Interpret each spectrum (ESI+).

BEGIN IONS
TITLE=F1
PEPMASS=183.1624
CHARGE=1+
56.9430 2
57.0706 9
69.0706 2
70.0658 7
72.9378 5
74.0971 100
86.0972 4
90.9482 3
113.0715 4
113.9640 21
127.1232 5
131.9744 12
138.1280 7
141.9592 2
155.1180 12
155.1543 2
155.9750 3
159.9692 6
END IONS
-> Fragments with one fitting formula: 138.1280 C9H16N+, 127.1232 C7H15N2+, 74.0971 C4H12N+. It comes off at 2.7 min.

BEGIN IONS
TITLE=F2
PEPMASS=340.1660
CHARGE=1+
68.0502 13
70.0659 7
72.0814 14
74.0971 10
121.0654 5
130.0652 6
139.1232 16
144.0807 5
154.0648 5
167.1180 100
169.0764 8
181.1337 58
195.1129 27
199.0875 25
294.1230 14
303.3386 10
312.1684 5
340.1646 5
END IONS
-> Tentative composition C19H22N3O3+. (p = 0.73). It comes off at 2.8 min.
Ranked candidates for C19H21N3O3 [M+H]+: CCC1N2C(=O)C3CCCN3C(=O)C2CC12C(=O)Nc1ccccc12 0.16; not listed 0.84
Peak assignments: 68.0502 C4H6N+; 70.0659 C4H8N+; 72.0814 C4H10N+; 74.0971 C4H12N+; 121.0654 C8H9O+; 130.0652 C9H8N+; 139.1232 C8H15N2+; 144.0807 C10H10N+; 154.0648 C11H8N+; 167.1180 C9H15N2O+; 169.0764 C11H9N2+; 181.1337 C10H17N2O+; 195.1129 C10H15N2O2+; 199.0875 C12H11N2O+; 340.1646 precursor

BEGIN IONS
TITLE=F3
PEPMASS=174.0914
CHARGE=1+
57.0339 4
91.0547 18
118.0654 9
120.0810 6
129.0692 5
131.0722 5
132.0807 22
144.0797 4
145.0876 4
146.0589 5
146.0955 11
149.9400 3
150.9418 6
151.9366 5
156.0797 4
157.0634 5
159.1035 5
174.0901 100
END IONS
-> Neutral losses: C2H2O to 132.0807, CH3NO to 129.0692. Fragments with one fitting formula: 132.0807 C9H10N+, 120.0810 C8H10N+, 118.0654 C8H8N+, 91.0547 C7H7+. Often a marker: 120.0810 (phenylalanine immonium), 91.0547 (benzyl or tropylium); isomers are possible. It comes off at 2.9 min.

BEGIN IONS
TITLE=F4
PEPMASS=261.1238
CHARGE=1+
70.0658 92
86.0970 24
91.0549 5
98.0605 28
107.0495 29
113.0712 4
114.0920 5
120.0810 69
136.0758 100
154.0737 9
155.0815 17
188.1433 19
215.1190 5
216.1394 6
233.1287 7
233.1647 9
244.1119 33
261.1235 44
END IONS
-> Likely cyclo(tyrosyl-prolyl), O=C1NC(Cc2ccc(O)cc2)C(=O)N2CCCC12 or a close isomer (C14H16N2O3, [M+H]+). Class: Carboxylic acids and derivatives. (p = 0.89). It comes off at 2.7 min.
Ranked candidates for C14H16N2O3 [M+H]+: cyclo(tyrosyl-prolyl), O=C1NC(Cc2ccc(O)cc2)C(=O)N2CCCC12 0.89; O=C1NC2CCCN(C2=O)C1Cc1ccc(O)cc1 0.06; not listed 0.05
Peak assignments: 70.0658 C4H8N+; 86.0970 C5H12N+; 91.0549 C7H7+; 98.0605 C5H8NO+; 107.0495 C7H7O+; 113.0712 C5H9N2O+; 114.0920 C6H12NO+; 120.0810 C8H10N+; 136.0758 C8H10NO+; 155.0815 C7H11N2O2+; 215.1190 C13H15N2O+ (loss of CH2O2); 233.1287 C13H17N2O2+ (loss of CO); 261.1235 precursor

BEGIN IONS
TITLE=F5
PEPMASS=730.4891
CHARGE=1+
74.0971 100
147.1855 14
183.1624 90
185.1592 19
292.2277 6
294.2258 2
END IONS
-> Ranked ion formulas (unconfirmed): C42H68NO9+ (65% of fragment height). If right, neutral C42H67NO9, [M+H]+. If C42H68NO9+: fragments: 292.2277 C18H30NO2+, 74.0971 C4H12N+. It comes off at 2.8 min.

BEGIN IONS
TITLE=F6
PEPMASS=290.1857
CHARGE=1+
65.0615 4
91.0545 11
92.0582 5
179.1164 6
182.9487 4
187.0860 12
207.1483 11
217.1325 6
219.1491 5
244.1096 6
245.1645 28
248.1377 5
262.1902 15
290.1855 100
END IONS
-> Tentative composition C16H24N3O2+. This scan alone may not settle the call. It comes off at 2.6 min.

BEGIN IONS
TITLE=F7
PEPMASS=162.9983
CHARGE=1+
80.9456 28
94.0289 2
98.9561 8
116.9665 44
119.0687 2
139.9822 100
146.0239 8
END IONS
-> Reads as inorganic or metal-containing ion. (p = 0.80). It comes off at 2.5 min.

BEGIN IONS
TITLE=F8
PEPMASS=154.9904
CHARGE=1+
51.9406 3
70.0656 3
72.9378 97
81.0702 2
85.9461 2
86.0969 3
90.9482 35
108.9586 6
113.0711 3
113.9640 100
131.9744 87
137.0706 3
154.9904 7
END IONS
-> Reads as inorganic or metal-containing ion. (p = 0.80). It comes off at 2.8 min.

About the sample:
Species: Bacillus subtilis
Treatment: sulfamethoxazole
Data set: ChemProp2-Xenobiotic Metabolism
MassIVE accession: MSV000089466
